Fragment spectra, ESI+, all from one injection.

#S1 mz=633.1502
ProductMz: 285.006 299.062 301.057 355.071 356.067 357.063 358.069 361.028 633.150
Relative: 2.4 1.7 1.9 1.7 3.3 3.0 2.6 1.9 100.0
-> Likely siloxane background ion. This scan alone may not settle the call. Elutes at 9.5 min.

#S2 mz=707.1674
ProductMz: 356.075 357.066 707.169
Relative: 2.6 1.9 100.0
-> Likely siloxane background ion. This scan alone may not settle the call. Elutes at 10.0 min.

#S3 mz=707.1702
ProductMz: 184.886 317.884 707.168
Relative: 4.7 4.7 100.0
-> Likely siloxane background ion. This scan alone may not settle the call. Elutes at 10.0 min.

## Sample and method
MS platform: maXis
Method: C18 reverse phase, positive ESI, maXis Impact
Run type: blank
Project: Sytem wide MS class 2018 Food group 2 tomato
